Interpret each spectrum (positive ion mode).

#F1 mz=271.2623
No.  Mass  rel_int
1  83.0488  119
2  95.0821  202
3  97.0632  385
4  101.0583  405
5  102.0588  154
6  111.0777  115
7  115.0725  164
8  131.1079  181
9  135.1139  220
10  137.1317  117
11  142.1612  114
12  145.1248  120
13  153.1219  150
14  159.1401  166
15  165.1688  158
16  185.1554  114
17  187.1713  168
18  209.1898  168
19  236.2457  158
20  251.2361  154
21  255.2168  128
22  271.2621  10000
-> Ion formula probably C17H35O2+. tR 472 s.

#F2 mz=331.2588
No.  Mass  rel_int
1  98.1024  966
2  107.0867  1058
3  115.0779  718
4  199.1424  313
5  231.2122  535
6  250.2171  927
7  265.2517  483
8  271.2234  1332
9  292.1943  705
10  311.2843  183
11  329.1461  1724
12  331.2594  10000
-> The ion is C20H36NaO2+. Another ion of the same compound would help confirm this. tR 478 s.

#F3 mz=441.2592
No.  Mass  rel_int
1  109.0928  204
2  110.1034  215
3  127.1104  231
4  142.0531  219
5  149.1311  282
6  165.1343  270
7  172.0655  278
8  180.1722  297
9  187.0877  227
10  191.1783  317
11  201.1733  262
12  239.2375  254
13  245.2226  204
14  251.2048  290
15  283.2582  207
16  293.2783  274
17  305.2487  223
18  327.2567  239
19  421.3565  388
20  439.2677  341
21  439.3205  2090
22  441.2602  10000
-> Ion formula probably C27H37O5+. A better scan would help confirm this. tR 479 s.

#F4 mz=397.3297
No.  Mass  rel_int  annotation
1  95.0872  1794
2  97.0673  1592
3  107.0903  1295
4  109.1014  1873  C8H13+
5  117.0628  1139
6  123.1157  1669  C9H15+
7  125.0958  2153  C8H13O+
8  125.1306  1092
9  127.0983  1046
10  133.1066  1436
11  137.1315  1061  C10H17+
12  141.1287  1030  C9H17O+
13  143.1075  3230  C8H15O2+
14  149.1303  1606
15  163.1406  1030
16  219.2084  1887
17  237.2201  6460  C16H29O+
18  255.2309  3745  C16H31O2+
19  352.2930  1014
20  379.3232  10000  C24H43O3+
21  380.3245  4399
22  397.3291  2776  C24H45O4+ precursor
-> Ion formula probably C24H45O4+. tR 487 s.

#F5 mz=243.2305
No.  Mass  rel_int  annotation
1  89.0609  511
2  103.0744  135
3  109.1001  224
4  117.0899  520  C6H13O2+
5  123.1185  235
6  157.1198  69
7  177.1647  147
8  195.1746  182
9  197.1882  246
10  198.1847  188
11  199.1647  160
12  215.2010  6509  C13H27O2+
13  216.2024  851
14  217.9883  72
15  233.1698  138
16  233.2113  1197
17  234.2202  207
18  243.2323  10000  C15H31O2+ precursor
-> C15H31O2+; most likely C15H30O2 as [M+H]+. No structure assigned. Class: Fatty Acyls. tR 476 s.
Possible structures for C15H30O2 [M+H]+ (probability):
Ethyl tridecanoate, CCCCCCCCCCCCC(=O)OCC: 29%
none of these: 71%

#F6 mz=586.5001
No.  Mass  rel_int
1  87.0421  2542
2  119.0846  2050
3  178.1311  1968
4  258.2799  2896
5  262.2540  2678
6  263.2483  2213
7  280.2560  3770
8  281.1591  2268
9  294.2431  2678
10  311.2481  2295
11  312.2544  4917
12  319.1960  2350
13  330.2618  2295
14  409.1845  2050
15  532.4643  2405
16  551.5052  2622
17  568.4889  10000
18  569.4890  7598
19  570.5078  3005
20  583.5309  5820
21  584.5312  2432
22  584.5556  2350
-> Ion formula probably C34H68NO6+. A better scan would help confirm this. tR 473 s.

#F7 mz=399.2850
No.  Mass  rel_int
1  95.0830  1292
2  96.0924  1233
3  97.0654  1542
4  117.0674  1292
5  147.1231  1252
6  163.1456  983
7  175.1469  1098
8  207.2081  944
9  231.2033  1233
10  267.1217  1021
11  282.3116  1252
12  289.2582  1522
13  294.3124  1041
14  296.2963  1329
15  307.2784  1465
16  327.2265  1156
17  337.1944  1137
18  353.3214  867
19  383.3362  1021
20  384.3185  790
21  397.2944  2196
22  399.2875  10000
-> Ion formula probably C24H40NaO3+. Another ion of the same compound would help confirm this. tR 476 s.

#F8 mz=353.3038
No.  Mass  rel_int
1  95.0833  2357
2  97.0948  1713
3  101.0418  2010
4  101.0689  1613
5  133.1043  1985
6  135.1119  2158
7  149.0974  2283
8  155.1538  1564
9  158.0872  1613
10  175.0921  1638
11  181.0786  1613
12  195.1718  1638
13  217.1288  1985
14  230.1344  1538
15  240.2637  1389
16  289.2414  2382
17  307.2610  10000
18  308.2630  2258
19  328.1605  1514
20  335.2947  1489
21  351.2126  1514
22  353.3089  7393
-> Tentative formulas, best first: C22H41O3+ (20% of fragment height). Mass differences fit H2O to 335.2947, C2H6O to 307.2610. Fragments with one fitting formula: 149.0974 C10H13O+, 135.1119 C5H15N2O2+. tR 485 s.

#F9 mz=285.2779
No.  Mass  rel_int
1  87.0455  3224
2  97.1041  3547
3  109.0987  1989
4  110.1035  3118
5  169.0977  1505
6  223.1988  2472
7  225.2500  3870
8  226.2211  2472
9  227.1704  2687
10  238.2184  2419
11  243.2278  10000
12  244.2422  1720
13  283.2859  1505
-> Ion formula probably C18H37O2+. A better scan would help confirm this. tR 486 s.

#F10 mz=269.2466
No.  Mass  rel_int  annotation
1  97.0639  600  C6H9O+
2  97.1031  505
3  107.0866  393  C8H11+
4  109.1016  835  C8H13+
5  111.0818  589
6  111.1187  802
7  123.1174  350  C9H15+
8  125.0945  356
9  135.1207  626
10  139.1102  331
11  149.1317  722
12  163.1477  334
13  185.1503  301
14  205.1943  2690  C15H25+
15  206.1994  571
16  219.2115  1146  C16H27+
17  220.2116  311
18  223.2048  3735  C15H27O+
19  224.2089  583
20  237.2215  2209  C16H29O+
21  238.2243  776
22  269.2477  10000  C17H33O2+ precursor
-> A weak lead: FA 16:1 methyl ester, C17H32O2, [M+H]+. tR 487 s.

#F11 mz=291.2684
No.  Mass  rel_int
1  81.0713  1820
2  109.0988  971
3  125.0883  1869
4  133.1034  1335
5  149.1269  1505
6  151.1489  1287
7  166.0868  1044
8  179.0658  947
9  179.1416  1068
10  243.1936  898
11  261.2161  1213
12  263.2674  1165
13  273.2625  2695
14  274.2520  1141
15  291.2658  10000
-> C20H35O+; most likely C20H34O as [M+H]+. No structure assigned. tR 478 s.

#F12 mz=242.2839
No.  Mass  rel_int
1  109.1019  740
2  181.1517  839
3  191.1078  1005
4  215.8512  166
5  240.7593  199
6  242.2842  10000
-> The ion is C16H36N+. tR 486 s.

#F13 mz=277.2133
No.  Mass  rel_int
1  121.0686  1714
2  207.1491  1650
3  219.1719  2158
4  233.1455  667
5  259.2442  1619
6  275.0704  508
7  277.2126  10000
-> A weak lead: FA 16:1, C16H30O2, [M+Na]+. tR 474 s.

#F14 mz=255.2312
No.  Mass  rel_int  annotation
1  95.0869  974
2  109.1036  1552
3  111.0809  495  C7H11O+
4  111.1156  777  C8H15+
5  121.1007  538  C9H13+
6  123.1150  831
7  125.1342  594
8  135.1163  481  C10H15+
9  139.1119  656  C9H15O+
10  149.1325  796
11  153.1276  540  C10H17O+
12  157.1244  576
13  163.1540  414
14  167.1444  540  C11H19O+
15  185.1522  715  C11H21O2+
16  191.1775  661
17  205.1956  3860  C15H25+
18  206.1967  675
19  209.1871  1154
20  223.2042  4292  C15H27O+
21  224.2051  807
22  255.2325  10000  C16H31O2+ precursor
-> A weak lead: FA 15:1 methyl ester, C16H30O2, [M+H]+. tR 470 s.

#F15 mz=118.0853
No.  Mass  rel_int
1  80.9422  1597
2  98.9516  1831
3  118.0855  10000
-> Ion formula probably C5H12NO2+. A better scan would help confirm this. tR 487 s.

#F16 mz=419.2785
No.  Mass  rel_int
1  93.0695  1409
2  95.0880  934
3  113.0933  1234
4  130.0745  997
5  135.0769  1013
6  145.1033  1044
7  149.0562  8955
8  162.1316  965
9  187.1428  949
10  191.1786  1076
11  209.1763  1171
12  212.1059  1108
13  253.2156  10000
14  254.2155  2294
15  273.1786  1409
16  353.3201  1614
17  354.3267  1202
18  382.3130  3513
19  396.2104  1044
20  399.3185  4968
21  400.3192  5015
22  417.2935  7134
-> Ion formula probably C25H39O5+. Some main peaks are unassigned, so the spectrum may be mixed. tR 478 s.

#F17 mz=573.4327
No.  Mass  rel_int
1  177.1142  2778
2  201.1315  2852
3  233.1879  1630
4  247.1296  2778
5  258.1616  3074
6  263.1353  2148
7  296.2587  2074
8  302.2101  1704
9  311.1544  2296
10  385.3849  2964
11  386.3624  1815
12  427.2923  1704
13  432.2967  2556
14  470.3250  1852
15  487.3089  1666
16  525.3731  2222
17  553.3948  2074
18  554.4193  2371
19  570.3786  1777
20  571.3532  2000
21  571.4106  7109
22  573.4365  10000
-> Ion formula probably C30H62NaO8+. Another ion of the same compound would help confirm this. Some main peaks are unassigned, so the spectrum may be mixed. tR 482 s.

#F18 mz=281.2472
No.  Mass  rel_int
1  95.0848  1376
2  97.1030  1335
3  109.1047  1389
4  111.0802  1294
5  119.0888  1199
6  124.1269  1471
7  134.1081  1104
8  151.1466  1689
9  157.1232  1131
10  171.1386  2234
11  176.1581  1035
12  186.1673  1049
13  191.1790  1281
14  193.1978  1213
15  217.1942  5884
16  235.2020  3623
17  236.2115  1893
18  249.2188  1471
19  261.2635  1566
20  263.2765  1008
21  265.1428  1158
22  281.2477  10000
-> The ion is C18H33O2+. tR 480 s.

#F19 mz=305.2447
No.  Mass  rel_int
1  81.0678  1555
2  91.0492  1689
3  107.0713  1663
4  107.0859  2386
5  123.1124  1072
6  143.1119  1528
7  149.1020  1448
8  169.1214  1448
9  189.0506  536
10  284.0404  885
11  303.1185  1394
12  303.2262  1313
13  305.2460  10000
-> Ion formula probably C20H33O2+. A better scan would help confirm this. tR 472 s.

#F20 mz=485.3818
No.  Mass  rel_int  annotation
1  95.0809  97
2  97.1004  119  C7H13+
3  133.0347  123
4  215.1970  82
5  243.2308  1207  C15H31O2+
6  244.2313  85
7  261.2345  82
8  297.2409  123  C16H34NaO3+
9  309.1753  87
10  325.2842  75
11  327.1346  77
12  333.1817  94
13  366.2987  78
14  409.3138  80
15  426.2129  126
16  447.4314  73
17  482.3585  146
18  482.3835  116
19  483.2141  92
20  483.2512  90
21  483.4168  192
22  485.3799  10000  C26H54NaO6+ precursor
-> C26H54NaO6+; most likely C26H54O6 as [M+Na]+. No structure assigned. Another ion of the same compound would help confirm this. tR 482 s.

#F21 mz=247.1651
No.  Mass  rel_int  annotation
1  124.0871  10000  C6H10N3+
2  125.0870  1211
3  166.1326  543  C9H16N3+
4  231.1546  710
5  247.1650  1754  C12H19N6+ precursor
-> The ion is C12H19N6+. A better scan would help confirm this. tR 486 s.

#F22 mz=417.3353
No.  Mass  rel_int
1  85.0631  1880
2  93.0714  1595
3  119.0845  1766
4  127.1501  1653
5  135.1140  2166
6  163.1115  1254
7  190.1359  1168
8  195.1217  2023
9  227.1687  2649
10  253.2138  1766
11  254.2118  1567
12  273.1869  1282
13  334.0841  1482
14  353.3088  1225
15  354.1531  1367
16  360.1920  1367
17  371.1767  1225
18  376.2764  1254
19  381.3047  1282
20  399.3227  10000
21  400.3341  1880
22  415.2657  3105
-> The ion is C27H45O3+. tR 480 s.

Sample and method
Source: Homo sapiens
MS platform: maXis
Preparation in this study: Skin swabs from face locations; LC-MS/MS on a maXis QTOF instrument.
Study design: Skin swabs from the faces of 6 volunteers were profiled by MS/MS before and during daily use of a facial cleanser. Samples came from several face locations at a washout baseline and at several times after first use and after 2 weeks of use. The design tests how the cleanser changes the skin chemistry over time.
This injection: time: day 14, 84 hours after use; material: facial skin swab; treatment: Colgate facial cleanser
Project: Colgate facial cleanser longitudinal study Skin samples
Tags: Facial cleanser, skin, temporal
